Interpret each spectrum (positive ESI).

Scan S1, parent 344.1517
81.0700 ... 1667 (C6H9+)
86.0965 ... 3345 (C5H12N+)
93.0699 ... 1599 (C7H9+)
95.0855 ... 2245 (C7H11+)
105.0699 ... 1133 (C8H9+)
107.0856 ... 1678 (C8H11+)
109.1013 ... 1694 (C8H13+)
119.0857 ... 1542 (C9H11+)
121.1011 ... 1689 (C9H13+)
123.0805 ... 2102 (C8H11O+)
126.0221 ... 3848 (C2H8NO3S+)
131.0858 ... 1191 (C10H11+)
135.0806 ... 5225 (C9H11O+)
137.0964 ... 1605 (C9H13O+)
147.0809 ... 1085 (C10H11O+ (loss of C6H15NO4S))
147.1171 ... 1169 (C11H15+ (loss of C5H11NO5S))
159.1190 ... 1195
163.0754 ... 2700 (C10H11O2+ (loss of C6H15NO3S))
177.1276 ... 10000 (C12H17O+ (loss of C4H9NO4S))
178.1311 ... 1345
191.1434 ... 3401 (C13H19O+ (loss of C3H7NO4S))
193.1591 ... 4312 (C13H21O+ (loss of C3H5NO4S))
219.1381 ... 3081 (C14H19O2+ (loss of C2H7NO3S))
221.1536 ... 4324 (C14H21O2+ (loss of C2H5NO3S))
238.0167 ... 1260
281.1573 ... 1356
299.1646 ... 1372
344.1522 ... 2961 (C16H26NO5S+ (precursor))
Interpretation: Likely formula C16H25NO5S ([M+H]+, ion C16H26NO5S+). This scan alone may not settle the call. Eluted at 185 s.

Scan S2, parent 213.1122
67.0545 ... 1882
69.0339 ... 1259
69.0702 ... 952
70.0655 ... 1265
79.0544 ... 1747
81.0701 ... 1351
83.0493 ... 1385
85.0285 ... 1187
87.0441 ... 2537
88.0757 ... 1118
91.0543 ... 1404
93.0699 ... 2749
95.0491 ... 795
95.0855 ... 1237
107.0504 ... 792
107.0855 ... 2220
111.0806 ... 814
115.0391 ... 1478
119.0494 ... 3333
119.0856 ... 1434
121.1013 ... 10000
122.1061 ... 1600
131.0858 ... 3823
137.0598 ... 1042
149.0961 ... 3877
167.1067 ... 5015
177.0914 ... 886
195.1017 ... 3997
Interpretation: Losses from the precursor: H2O to 195.1017, CH2O2 to 167.1067, CH2O2 + H2O to 149.0961, C6H10O4 to 67.0545. Low-mass fragments fit 121.1013 C9H13+, 119.0856 C9H11+, 115.0391 C5H7O3+, 107.0855 C8H11+, 107.0504 C7H7O+, 95.0855 C7H11+, 93.0699 C7H9+, 91.0543 C7H7+, 88.0757 C4H10NO+, 87.0441 C4H7O2+, 85.0285 C4H5O2+, 81.0701 C6H9+, 79.0544 C6H7+, 70.0655 C4H8N+, 69.0702 C5H9+, 67.0545 C5H7+. No formula scored well. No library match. Eluted at 185 s.

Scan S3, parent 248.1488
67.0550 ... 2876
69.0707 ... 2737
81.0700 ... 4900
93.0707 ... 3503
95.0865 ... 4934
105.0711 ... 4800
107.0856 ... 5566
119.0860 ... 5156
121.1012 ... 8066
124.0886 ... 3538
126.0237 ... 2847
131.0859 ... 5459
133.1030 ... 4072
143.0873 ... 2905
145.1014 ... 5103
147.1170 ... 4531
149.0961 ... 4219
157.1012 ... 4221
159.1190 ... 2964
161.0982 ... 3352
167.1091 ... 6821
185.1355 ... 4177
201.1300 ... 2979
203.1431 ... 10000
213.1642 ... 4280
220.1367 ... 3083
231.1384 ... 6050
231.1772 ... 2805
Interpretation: Likely formula C11H18O5 ([M+NH4]+, ion C11H22NO5+). Some main peaks are unassigned, so the spectrum may be mixed. Eluted at 187 s.

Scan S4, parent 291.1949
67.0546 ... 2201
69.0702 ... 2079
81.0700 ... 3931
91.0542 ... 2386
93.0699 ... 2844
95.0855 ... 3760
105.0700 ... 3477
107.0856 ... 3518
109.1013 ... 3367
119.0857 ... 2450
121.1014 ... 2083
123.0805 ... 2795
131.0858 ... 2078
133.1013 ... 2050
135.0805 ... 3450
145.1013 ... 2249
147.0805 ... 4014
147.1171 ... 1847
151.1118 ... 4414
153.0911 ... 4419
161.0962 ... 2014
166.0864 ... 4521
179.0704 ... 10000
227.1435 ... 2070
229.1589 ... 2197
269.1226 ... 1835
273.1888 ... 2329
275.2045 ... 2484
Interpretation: Low-mass fragments fit 147.1171 C11H15+, 145.1013 C11H13+, 133.1013 C10H13+, 131.0858 C10H11+, 121.1014 C9H13+, 119.0857 C9H11+, 109.1013 C8H13+, 107.0856 C8H11+, 105.0700 C8H9+, 95.0855 C7H11+, 93.0699 C7H9+, 91.0542 C7H7+, 81.0700 C6H9+, 69.0702 C5H9+, 67.0546 C5H7+. Possible markers: 91.0542 (benzyl or tropylium). No formula scored well. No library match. Eluted at 187 s.

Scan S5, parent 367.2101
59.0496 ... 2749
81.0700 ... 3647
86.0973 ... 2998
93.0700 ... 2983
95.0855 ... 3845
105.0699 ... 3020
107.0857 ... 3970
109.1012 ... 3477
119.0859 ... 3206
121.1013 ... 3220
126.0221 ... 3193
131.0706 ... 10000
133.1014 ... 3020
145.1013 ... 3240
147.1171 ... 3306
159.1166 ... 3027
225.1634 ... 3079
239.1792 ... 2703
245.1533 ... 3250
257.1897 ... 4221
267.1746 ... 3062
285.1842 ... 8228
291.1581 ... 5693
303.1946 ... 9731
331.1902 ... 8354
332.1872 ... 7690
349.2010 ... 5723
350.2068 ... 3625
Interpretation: Losses from the precursor: H2O to 349.2010, 2 H2O to 331.1902, CH2O2 + H2O to 303.1946. Low-mass fragments fit 159.1166 C12H15+, 147.1171 C11H15+, 145.1013 C11H13+, 133.1014 C10H13+, 121.1013 C9H13+, 119.0859 C9H11+, 109.1012 C8H13+, 107.0857 C8H11+, 105.0699 C8H9+, 95.0855 C7H11+, 93.0700 C7H9+, 86.0973 C5H12N+, 81.0700 C6H9+, 59.0496 C3H7O+. Possible markers: 86.0973 (leucine or isoleucine immonium). No formula scored well. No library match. Eluted at 188 s.

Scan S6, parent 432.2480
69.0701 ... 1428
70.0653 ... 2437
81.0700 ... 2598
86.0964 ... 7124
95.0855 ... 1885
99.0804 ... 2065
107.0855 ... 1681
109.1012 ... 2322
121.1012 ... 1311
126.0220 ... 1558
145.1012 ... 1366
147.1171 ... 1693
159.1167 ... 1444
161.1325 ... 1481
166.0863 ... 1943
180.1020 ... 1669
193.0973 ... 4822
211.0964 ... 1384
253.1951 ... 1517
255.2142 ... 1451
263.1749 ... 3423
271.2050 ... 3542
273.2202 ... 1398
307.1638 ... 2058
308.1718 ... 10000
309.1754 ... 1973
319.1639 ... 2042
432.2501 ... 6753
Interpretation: Low-mass fragments fit 161.1325 C12H17+, 159.1167 C12H15+, 147.1171 C11H15+, 145.1012 C11H13+, 121.1012 C9H13+, 109.1012 C8H13+, 107.0855 C8H11+, 95.0855 C7H11+, 86.0964 C5H12N+, 81.0700 C6H9+, 70.0653 C4H8N+, 69.0701 C5H9+. Possible markers: 86.0964 (leucine or isoleucine immonium), 70.0653 (proline immonium). Ranked ion formulas (unconfirmed): C23H34N3O5+ (score 0.09, explains 96%). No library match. Eluted at 188 s.

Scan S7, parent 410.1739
70.0654 ... 2200 (C4H8N+)
72.0810 ... 986 (C4H10N+)
81.0700 ... 725 (C6H9+)
86.0964 ... 1390 (C5H12N+)
93.0707 ... 490 (C7H9+)
95.0854 ... 778 (C7H11+)
103.0388 ... 620 (C4H7O3+)
105.0699 ... 567 (C8H9+)
107.0855 ... 706 (C8H11+)
109.1013 ... 581 (C8H13+)
116.0720 ... 470
120.0809 ... 1353 (C8H10N+)
121.1012 ... 620 (C9H13+)
124.0770 ... 484
126.0220 ... 1473 (C2H8NO3S+)
136.0757 ... 567 (C8H10NO+)
147.1168 ... 868 (C11H15+)
177.0571 ... 779
180.1019 ... 904 (C10H14NO2+)
229.1580 ... 562 (C16H21O+ (loss of C3H7N3O4S))
231.1525 ... 511 (C11H23N2OS+ (loss of C8H5NO4))
243.1258 ... 470
243.1489 ... 10000 (C15H19N2O+ (loss of C4H9NO4S))
244.1524 ... 2190
285.1589 ... 5522 (C17H21N2O2+ (loss of C2H7NO3S))
286.1611 ... 1122
287.1142 ... 833
288.1223 ... 569 (C16H18NO4+ (loss of C3H10N2OS))
Interpretation: Ion formula probably C19H28N3O5S+. Eluted at 189 s.

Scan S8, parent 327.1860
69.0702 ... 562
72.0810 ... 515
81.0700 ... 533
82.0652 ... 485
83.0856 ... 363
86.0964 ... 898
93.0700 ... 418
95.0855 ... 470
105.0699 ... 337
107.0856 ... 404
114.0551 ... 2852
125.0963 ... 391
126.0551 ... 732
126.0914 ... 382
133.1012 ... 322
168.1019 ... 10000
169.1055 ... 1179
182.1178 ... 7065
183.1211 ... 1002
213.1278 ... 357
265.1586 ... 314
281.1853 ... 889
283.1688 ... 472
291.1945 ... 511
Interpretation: Low-mass fragments fit 114.0551 C5H8NO2+, 86.0964 C5H12N+, 81.0700 C6H9+, 72.0810 C4H10N+, 69.0702 C5H9+. No formula scored well. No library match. Eluted at 189 s.

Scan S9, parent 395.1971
69.0701 ... 408 (C5H9+)
70.0654 ... 941 (C4H8N+)
72.0809 ... 675 (C4H10N+)
81.0700 ... 676 (C6H9+)
86.0966 ... 1389 (C5H12N+)
93.0699 ... 554 (C7H9+)
95.0855 ... 662 (C7H11+)
107.0855 ... 535 (C8H11+)
109.1011 ... 599 (C8H13+)
119.0857 ... 432 (C9H11+)
120.0810 ... 1111 (C8H10N+)
121.1026 ... 577
124.0759 ... 1901 (C7H10NO+)
126.0220 ... 1343
131.0858 ... 405 (C10H11+)
133.1014 ... 480 (C10H13+)
145.1015 ... 492 (C11H13+)
157.1011 ... 427 (C12H13+)
166.0886 ... 393
198.0916 ... 491 (C13H12NO+ (loss of C10H15NO3))
212.1104 ... 530
226.1227 ... 867 (C15H16NO+ (loss of C8H11NO3))
252.2317 ... 958
271.1196 ... 10000 (C16H17NO3+•)
272.1266 ... 7866 (C16H18NO3+ (loss of C7H9NO))
273.1303 ... 969
315.1999 ... 452
395.1973 ... 3918 (C23H27N2O4+ (precursor))
Interpretation: Ion formula probably C23H27N2O4+. Eluted at 189 s.

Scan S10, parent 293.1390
67.0545 ... 1168 (C5H7+)
71.0858 ... 914 (C5H11+)
81.0700 ... 1567 (C6H9+)
83.0856 ... 1021 (C6H11+)
91.0541 ... 1155 (C7H7+)
93.0699 ... 1202 (C7H9+)
95.0855 ... 1764 (C7H11+ (loss of C9H10O5))
105.0699 ... 1390 (C8H9+ (loss of C8H12O5))
107.0492 ... 1046 (C7H7O+ (loss of C9H14O4))
107.0855 ... 3706 (C8H11+ (loss of C8H10O5))
109.1012 ... 1880 (C8H13+ (loss of C8H8O5))
119.0855 ... 1454 (C9H11+ (loss of C7H10O5))
125.0964 ... 1159 (C8H13O+ (loss of C8H8O4))
131.0873 ... 1244
133.1012 ... 1438 (C10H13+ (loss of C6H8O5))
135.0806 ... 3030 (C9H11O+ (loss of C7H10O4))
145.1014 ... 985 (C11H13+ (loss of C5H8O5))
146.0634 ... 1962
151.1118 ... 3501 (C10H15O+ (loss of C6H6O4))
153.0910 ... 10000 (C9H13O2+ (loss of C7H8O3))
159.0806 ... 1017 (C11H11O+ (loss of C5H10O4))
168.1023 ... 1143
173.0962 ... 1456 (C12H13O+ (loss of C4H8O4))
179.0703 ... 1282 (C10H11O3+ (loss of C6H10O2))
229.1586 ... 2939
231.1741 ... 1006
275.1684 ... 3032
275.2040 ... 1301
Interpretation: Ion formula probably C16H21O5+. This scan alone may not settle the call. Eluted at 189 s.

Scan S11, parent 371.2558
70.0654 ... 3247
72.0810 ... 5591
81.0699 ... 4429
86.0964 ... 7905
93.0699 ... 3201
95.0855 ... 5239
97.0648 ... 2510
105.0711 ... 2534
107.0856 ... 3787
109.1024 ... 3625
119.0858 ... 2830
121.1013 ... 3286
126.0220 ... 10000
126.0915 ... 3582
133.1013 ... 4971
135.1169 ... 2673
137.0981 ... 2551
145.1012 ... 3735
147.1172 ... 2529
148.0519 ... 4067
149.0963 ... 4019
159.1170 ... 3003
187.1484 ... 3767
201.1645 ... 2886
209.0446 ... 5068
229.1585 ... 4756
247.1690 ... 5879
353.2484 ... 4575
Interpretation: Low-mass fragments fit 159.1170 C12H15+, 147.1172 C11H15+, 145.1012 C11H13+, 135.1169 C10H15+, 133.1013 C10H13+, 121.1013 C9H13+, 119.0858 C9H11+, 109.1024 C8H13+, 107.0856 C8H11+, 105.0711 C8H9+, 95.0855 C7H11+, 93.0699 C7H9+, 86.0964 C5H12N+, 81.0699 C6H9+, 72.0810 C4H10N+, 70.0654 C4H8N+. Possible markers: 86.0964 (leucine or isoleucine immonium), 70.0654 (proline immonium). No formula scored well. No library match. Eluted at 190 s.

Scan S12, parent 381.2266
105.0699 ... 582 (C8H9+)
119.0856 ... 315
147.1169 ... 1677 (C11H15+)
175.1117 ... 3955 (C12H15O+)
176.1153 ... 616
193.1225 ... 3420 (C12H17O2+ (loss of C9H16O4))
194.1260 ... 500
273.1591 ... 792
301.1536 ... 10000
345.2058 ... 2146 (C21H29O4+ (loss of 2 H2O))
346.2082 ... 673
363.2164 ... 2488 (C21H31O5+ (loss of H2O))
364.2193 ... 834
Interpretation: Ion formula probably C21H33O6+. This ion alone may not settle the call. Eluted at 190 s.

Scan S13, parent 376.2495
70.0654 ... 1929 (C4H8N+)
81.0699 ... 884 (C6H9+)
86.0964 ... 2527 (C5H12N+)
93.0698 ... 706 (C7H9+)
95.0855 ... 914 (C7H11+)
107.0854 ... 976 (C8H11+)
109.1012 ... 641 (C8H13+)
115.0755 ... 877 (C6H11O2+)
120.0809 ... 810 (C8H10N+)
126.0221 ... 1692
133.1013 ... 748 (C10H13+)
135.1169 ... 928 (C10H15+)
137.0963 ... 657 (C9H13O+)
138.0918 ... 622 (C8H12NO+)
149.1326 ... 641 (C11H17+)
208.1333 ... 10000 (C12H18NO2+ (loss of C10H16O2))
209.1366 ... 1674
215.1419 ... 1128 (C15H19O+ (loss of C7H15NO3))
235.1728 ... 668
243.0874 ... 802
249.1635 ... 1174 (C19H21+ (loss of C3H13NO4))
296.1755 ... 1041 (C20H24O2+•)
330.2422 ... 3806 (C21H32NO2+ (loss of CH2O2))
331.2469 ... 1006
358.2377 ... 701 (C22H32NO3+ (loss of H2O))
359.1679 ... 907
360.1834 ... 758
376.2483 ... 9746 (C22H34NO4+ (precursor))
Interpretation: Ion formula probably C22H34NO4+. Eluted at 191 s.

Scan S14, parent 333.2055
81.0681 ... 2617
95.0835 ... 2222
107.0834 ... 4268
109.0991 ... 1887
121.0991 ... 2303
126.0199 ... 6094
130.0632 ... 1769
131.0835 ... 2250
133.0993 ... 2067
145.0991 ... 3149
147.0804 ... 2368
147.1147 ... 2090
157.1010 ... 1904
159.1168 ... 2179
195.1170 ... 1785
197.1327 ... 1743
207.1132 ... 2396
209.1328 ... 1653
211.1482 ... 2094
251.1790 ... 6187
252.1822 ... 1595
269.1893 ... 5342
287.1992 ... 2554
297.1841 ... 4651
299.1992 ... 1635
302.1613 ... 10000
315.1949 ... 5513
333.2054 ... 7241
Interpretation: Composition C20H29O4+; not identified further. This scan alone may not settle the call. Some main peaks are unassigned, so the spectrum may be mixed. Eluted at 192 s.

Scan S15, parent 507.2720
60.0812 ... 2839 (C3H10N+)
70.0653 ... 2588 (C4H8N+)
72.0810 ... 1973 (C4H10N+)
81.0700 ... 1498 (C6H9+)
85.0285 ... 6235 (C4H5O2+)
86.0965 ... 4497 (C5H12N+)
93.0699 ... 2264 (C7H9+)
107.0855 ... 1888 (C8H11+)
108.0807 ... 1987 (C7H10N+)
109.1012 ... 1733 (C8H13+)
119.0857 ... 2214 (C9H11+)
120.0823 ... 2554
121.1013 ... 1680 (C9H13+)
126.0220 ... 7710 (C2H8NO3S+)
133.1030 ... 1406
144.1018 ... 2673 (C7H14NO2+)
150.0912 ... 3962 (C9H12NO+)
175.1481 ... 2075 (C13H19+)
185.1325 ... 2225 (C14H17+)
203.1432 ... 2175 (C14H19O+)
214.1226 ... 2384 (C14H16NO+)
221.1535 ... 4387 (C14H21O2+)
275.1051 ... 1866
275.1746 ... 3672 (C16H23N2O2+)
276.1779 ... 2357 (C17H26NS+)
287.1057 ... 1437 (C12H19N2O4S+)
382.2592 ... 4995 (C21H36NO5+ (loss of C2H7NO3S))
507.2752 ... 10000 (C23H43N2O8S+ (precursor))
Interpretation: Likely formula C23H42N2O8S ([M+H]+, ion C23H43N2O8S+). Eluted at 192 s.
Candidates for C23H42N2O8S [M+H]+, with the chance of each: 0.11 C[N+](C)(C)CC(CC(=O)[O-])OC(=O)CCCCCCCC=CCCCC(=O)NCCS(=O)(=O)O (in silico) | 0.89 other

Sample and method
Organism or sample type: Mus musculus
Mass spectrometer: Q-Exactive
Preparation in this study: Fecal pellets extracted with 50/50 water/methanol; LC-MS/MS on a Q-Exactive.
Setting: On counter
Cage: 4
Dose: 8 weeks
Time: collection 10
Treatment: room air control
Material: feces
Latitude and longitude as deposited: 32.84 N, 117.26 W
Genotype: LDLR knockout
Medium: high-fat diet
Extract: 50/50 water/methanol
Dataset: Mouse Fecal Metabolites
